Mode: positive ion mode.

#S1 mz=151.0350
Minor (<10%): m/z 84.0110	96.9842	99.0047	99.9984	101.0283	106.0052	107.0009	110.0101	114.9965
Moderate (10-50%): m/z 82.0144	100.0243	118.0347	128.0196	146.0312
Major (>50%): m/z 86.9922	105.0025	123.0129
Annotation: Probably not a sample metabolite as such: magnesium adduct ion, MgC5H7N2O2+. Estimated probability 0.59. It comes off at 16 s.

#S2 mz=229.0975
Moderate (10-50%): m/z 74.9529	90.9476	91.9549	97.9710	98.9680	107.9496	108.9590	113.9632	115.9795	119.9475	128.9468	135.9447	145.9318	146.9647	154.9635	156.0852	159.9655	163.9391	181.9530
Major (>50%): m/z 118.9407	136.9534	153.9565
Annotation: Reads as inorganic or metal-containing ion. A better scan would help confirm this. Estimated probability 0.78. It comes off at 13 s.

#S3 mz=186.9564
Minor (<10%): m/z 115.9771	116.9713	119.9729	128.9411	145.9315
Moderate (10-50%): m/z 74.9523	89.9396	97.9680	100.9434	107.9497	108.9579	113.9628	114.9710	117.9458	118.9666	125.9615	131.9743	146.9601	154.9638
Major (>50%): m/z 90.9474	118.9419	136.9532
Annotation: Reads as inorganic or metal-containing ion. Estimated probability 0.80. It comes off at 13 s.

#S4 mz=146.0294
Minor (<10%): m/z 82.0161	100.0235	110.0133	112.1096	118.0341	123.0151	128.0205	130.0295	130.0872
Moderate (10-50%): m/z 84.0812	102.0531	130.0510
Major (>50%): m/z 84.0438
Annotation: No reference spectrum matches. No confident formula. It comes off at 16 s.

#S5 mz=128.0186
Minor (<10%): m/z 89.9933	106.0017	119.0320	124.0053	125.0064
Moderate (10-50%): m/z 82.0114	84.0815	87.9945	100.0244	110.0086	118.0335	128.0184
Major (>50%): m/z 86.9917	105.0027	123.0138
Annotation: Probably not a sample metabolite as such: magnesium adduct ion, MgC3H6NO3+. Estimated probability 0.66. It comes off at 16 s.

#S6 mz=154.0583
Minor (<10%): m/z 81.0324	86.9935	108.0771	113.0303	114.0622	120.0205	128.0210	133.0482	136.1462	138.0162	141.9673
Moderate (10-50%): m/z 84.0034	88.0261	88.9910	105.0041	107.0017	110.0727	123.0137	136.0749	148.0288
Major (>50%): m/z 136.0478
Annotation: Best ion formula, uncertain: C4H9N3NaO2+. A better scan would help confirm this. Much of the strong signal is not assigned to this ion. It comes off at 18 s.

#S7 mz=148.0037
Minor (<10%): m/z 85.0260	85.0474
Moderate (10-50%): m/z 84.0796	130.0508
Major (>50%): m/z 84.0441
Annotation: Best ion formula, uncertain: C2H7NNaO3S+. Another ion of the same compound would help confirm this. Much of the strong signal is not assigned to this ion. It comes off at 16 s.

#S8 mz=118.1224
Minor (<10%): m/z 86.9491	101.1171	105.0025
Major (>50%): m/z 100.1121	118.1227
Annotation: Tentatively N,N-Diethylethanolamine, CCN(CC)CCO (C6H15NO, [M+H]+). Estimated probability 0.60. It comes off at 18 s.
Assigned peaks: 100.1121 = C6H14N+; 118.1227 = precursor
Possible structures for C6H15NO [M+H]+ (probability): 0.60 N,N-Diethylethanolamine, CCN(CC)CCO; 0.40 other

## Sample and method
Species: Mus musculus
MS platform: maXis
Preparation in this study: Two-step extraction: 50% methanol then 3:1 dichloromethane:methanol. Kinetex C8 50x2.1 mm column, water and acetonitrile with 0.1% formic acid, maXis QTOF mass spectrometer.
Study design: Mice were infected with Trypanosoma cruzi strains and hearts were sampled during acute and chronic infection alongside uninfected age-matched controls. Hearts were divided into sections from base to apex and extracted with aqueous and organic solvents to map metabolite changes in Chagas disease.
Health: chronic Trypanosoma cruzi infection (Chagas disease)
Material: heart tissue
Project: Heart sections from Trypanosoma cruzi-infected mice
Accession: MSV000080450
